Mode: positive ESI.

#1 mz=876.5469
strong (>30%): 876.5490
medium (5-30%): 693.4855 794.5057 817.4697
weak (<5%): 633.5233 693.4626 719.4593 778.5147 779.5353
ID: Tentative composition C50H80NNaO8P+. Likely class: Glycerophospholipids. A better scan would help confirm this. (p = 0.89). RT 343 s.
Peak formulas, by exact mass: 794.5057 C45H74NNaO7P+ (C5H6O lost); 876.5490 precursor

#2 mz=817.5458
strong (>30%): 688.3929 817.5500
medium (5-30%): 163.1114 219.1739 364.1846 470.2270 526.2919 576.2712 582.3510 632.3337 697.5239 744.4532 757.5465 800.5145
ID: Tentative composition C46H78N2O8P+. This ion alone may not settle the call. (p = 0.60). RT 305 s.
Peak formulas, by exact mass: 163.1114 C11H15O+; 219.1739 C15H23O+; 526.2919 C27H45NO7P+; 576.2712 C30H43NO8P+; 632.3337 C34H51NO8P+; 688.3929 C38H59NO8P+; 697.5239 C39H74N2O6P+; 817.5500 precursor

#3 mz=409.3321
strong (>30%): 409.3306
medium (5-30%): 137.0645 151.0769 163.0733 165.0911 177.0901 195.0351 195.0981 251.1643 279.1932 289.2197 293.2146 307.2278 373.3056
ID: Tentative composition C25H45O4+. A better scan would help confirm this. RT 298 s.

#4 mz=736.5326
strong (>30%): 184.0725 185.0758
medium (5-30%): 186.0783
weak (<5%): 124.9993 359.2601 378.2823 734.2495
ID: Likely formula C42H74NO7P ([M+H]+, ion C42H75NO7P+). (p = 0.82). RT 394 s.
Peak formulas, by exact mass: 184.0725 C5H15NO4P+

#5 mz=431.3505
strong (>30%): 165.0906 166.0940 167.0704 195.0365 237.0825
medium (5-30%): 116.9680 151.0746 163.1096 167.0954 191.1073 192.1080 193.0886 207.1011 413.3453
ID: The ion is C28H47O3+. A better scan would help confirm this. RT 326 s.

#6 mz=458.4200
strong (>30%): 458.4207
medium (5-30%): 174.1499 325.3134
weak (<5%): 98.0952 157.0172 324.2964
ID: The ion is C27H56NO4+. A better scan would help confirm this. RT 299 s.

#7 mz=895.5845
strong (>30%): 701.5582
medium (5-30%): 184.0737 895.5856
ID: Probably PC 40:8;O3, C48H80NO11P, as [M+NH4]+. A better scan would help confirm this. (p = 0.71). RT 318 s.
Peak formulas, by exact mass: 184.0737 C5H15NO4P+; 895.5856 precursor

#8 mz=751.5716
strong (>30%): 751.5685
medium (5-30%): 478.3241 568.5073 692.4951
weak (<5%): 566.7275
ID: Likely formula C41H81N2O6P ([M+Na]+, ion C41H81N2NaO6P+). (p = 0.82). RT 362 s.
Peak formulas, by exact mass: 478.3241 C22H50NNaO6P+; 692.4951 C38H72NNaO6P+ (C3H9N lost); 751.5685 precursor

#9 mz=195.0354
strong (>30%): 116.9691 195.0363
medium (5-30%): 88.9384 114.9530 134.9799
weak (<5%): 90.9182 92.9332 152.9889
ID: Reads as inorganic or metal-containing ion. (p = 0.80). RT 301 s.

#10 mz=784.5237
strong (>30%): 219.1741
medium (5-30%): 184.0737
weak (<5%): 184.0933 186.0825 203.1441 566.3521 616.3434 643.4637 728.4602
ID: Tentative composition C48H70N3O6+. Likely class: Benzene and substituted derivatives. (p = 0.75). RT 342 s.
Peak formulas, by exact mass: 184.0737 C9H12O4+•; 219.1741 C15H23O+

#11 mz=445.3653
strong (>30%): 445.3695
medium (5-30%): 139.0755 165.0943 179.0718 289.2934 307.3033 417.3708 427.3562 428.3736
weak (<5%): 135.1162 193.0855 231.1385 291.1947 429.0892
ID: The ion is C29H49O3+. A better scan would help confirm this. RT 331 s.

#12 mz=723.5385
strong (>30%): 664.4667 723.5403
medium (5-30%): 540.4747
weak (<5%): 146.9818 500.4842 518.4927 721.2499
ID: A weak lead: SM 34:2;O2, C39H77N2O6P, [M+Na]+. (p = 0.55). RT 315 s.
Peak formulas, by exact mass: 664.4667 C36H68NNaO6P+ (C3H9N lost); 723.5403 precursor

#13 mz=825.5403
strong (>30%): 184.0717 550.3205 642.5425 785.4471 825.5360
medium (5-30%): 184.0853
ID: Tentative composition C44H78N2O10P+. A better scan would help confirm this. RT 368 s.

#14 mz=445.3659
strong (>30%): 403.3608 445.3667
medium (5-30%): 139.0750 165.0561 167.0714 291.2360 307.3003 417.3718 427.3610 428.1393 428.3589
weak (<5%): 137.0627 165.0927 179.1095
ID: The ion is C29H49O3+. A better scan would help confirm this. RT 386 s.

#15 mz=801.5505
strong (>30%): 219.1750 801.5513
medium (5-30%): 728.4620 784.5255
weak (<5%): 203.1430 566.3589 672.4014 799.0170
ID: [M+NH4]+ of C48H69N3O6; best candidate, uncertain: Irganox 3114, CC(C)(C)c1cc(Cn2c(=O)n(Cc3cc(C(C)(C)C)c(O)c(C(C)(C)C)c3)c(=O)n(Cc3cc(C(C)(C)C)c(O)c(C(C)(C)C)c3)c2=O)cc(C(C)(C)C)c1O. (p = 0.66). RT 337 s.
Chance of each structure for C48H69N3O6 [M+NH4]+: Irganox 3114, CC(C)(C)c1cc(Cn2c(=O)n(Cc3cc(C(C)(C)C)c(O)c(C(C)(C)C)c3)c(=O)n(Cc3cc(C(C)(C)C)c(O)c(C(C)(C)C)c3)c2=O)cc(C(C)(C)C)c1O: 0.66; not listed: 0.34
Peak formulas, by exact mass: 203.1430 C14H19O+; 219.1750 C15H23O+; 728.4620 C44H62N3O6+ (C4H11N lost); 784.5255 C48H70N3O6+ (NH3 lost); 801.5513 precursor

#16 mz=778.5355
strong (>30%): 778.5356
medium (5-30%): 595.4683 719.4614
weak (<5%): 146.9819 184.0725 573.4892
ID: Tentative composition C42H78NNaO8P+. (p = 0.51). RT 344 s.
Peak formulas, by exact mass: 146.9819 C2H5NaO4P+; 573.4892 C37H65O4+; 719.4614 C39H69NaO8P+ (C3H9N lost); 778.5356 precursor

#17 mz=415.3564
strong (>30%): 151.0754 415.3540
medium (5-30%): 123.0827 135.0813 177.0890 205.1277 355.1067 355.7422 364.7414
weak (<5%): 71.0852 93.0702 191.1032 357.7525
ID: Tentative composition C28H47O2+. A better scan would help confirm this. RT 304 s.

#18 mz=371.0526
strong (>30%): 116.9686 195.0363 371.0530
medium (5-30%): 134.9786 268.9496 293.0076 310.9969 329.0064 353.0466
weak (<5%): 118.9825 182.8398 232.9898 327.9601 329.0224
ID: Reads as metal adduct ion. (p = 0.78). RT 301 s.

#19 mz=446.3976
strong (>30%): 428.3886
medium (5-30%): 446.3976
weak (<5%): 139.0751 140.0763 164.1082 175.1137 187.1091 193.0874 202.1248 203.1350 290.2928 307.2999 308.3049 430.2210
ID: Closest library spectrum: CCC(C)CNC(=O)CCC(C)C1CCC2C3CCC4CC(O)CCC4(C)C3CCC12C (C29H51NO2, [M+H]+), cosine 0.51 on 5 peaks; too weak to name it. Candidate ion formulas, none certain: C29H52NO2+ (49% of fragment height). If right, neutral C29H51NO2, [M+H]+. If C29H52NO2+: assigned ions: 428.3886 C29H50NO+, 139.0751 C8H11O2+. Losses from the precursor: H2O to 428.3886. RT 302 s.

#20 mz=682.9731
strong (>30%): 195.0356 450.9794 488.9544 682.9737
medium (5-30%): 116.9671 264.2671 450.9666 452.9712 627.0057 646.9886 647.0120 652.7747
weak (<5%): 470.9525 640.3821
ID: Reads as inorganic or metal-containing ion. A better scan would help confirm this. (p = 0.63). RT 300 s.

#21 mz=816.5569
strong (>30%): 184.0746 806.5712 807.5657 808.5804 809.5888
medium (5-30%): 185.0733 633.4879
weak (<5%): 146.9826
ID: Tentative composition C47H79NO8P+. A better scan would help confirm this. RT 363 s.

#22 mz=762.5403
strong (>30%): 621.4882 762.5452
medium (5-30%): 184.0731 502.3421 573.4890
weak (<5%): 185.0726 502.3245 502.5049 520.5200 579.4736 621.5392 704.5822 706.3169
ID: Tentative composition C42H78NNaO7P+. This ion alone may not settle the call. (p = 0.73). RT 354 s.
Peak formulas, by exact mass: 502.3245 C24H50NNaO6P+; 502.3421 C28H50NNaO3P+; 762.5452 precursor

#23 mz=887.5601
strong (>30%): 627.5341 887.5530
medium (5-30%): 341.3013
weak (<5%): 184.0728 203.1803 269.2375 283.0244 285.0282 343.2675 395.3227 583.3188 625.5319 628.6174 751.5644
ID: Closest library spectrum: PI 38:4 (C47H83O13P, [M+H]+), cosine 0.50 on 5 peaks; too weak to name it. No formula scored well. RT 358 s.

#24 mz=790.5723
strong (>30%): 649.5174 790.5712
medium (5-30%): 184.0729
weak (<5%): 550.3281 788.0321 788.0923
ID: Probably PC O-38:7, C46H80NO7P, as [M+H]+. (p = 0.78). RT 385 s.
Peak formulas, by exact mass: 184.0729 C5H15NO4P+; 790.5712 precursor

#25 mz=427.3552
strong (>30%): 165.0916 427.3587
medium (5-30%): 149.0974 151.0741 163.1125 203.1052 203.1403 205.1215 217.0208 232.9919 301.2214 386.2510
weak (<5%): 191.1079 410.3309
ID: Tentative composition C29H47O2+. (p = 0.59). RT 294 s.
Chance of each structure for C29H46O2 [M+H]+: CC(C)=CCCC(C)=CCCC(C)CCCC1(C)CCc2c(C)c(O)c(C)c(C)c2O1: 0.34; Cc1c(C)c2c(c(C)c1O)CCC(C)(CCCC(C)CC=CC(C)C=CCC(C)C)O2: 0.06; C=CC(C(C)CCC=C(C)CCCC(C)C)C1(C)CCc2c(C)c(O)c(C)c(C)c2O1: 0.04; not listed: 0.56
Peak formulas, by exact mass: 163.1125 C11H15O+; 165.0916 C10H13O2+; 191.1079 C12H15O2+; 205.1215 C13H17O2+; 427.3587 precursor

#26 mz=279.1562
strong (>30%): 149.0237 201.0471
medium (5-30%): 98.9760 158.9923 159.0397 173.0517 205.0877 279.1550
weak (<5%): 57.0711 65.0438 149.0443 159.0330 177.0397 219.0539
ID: Reads as calcium adduct ion (CaC10H27N2O4+). (p = 0.73). RT 303 s.

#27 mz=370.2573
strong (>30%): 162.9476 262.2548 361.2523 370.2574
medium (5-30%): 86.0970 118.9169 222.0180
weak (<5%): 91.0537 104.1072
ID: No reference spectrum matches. No formula scored well. Small ions: 104.1072 C5H14NO+, 86.0970 C5H12N+. RT 316 s.

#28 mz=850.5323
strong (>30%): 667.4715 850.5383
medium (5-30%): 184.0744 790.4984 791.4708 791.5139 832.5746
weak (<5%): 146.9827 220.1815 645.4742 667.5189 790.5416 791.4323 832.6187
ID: Tentative composition C48H78NNaO8P+. A better scan would help confirm this. RT 323 s.

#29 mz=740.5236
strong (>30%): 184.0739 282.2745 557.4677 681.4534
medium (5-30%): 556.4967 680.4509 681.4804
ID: Tentative composition C41H75NO8P+. (p = 0.72). RT 300 s.
Peak formulas, by exact mass: 184.0739 C5H15NO4P+; 557.4677 C33H66O4P+; 681.4534 C38H66O8P+ (C3H9N lost)

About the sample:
Organism: Homo sapiens
Study design: Plasma from obese breast cancer survivors in a clinical weight loss study (low carbohydrate or low fat diet) was profiled by LC-MS, alongside rat plasma and mammary fat pad tissue from a parallel weight loss model.
Method: QTOF positive mode
Material: plasma
Title: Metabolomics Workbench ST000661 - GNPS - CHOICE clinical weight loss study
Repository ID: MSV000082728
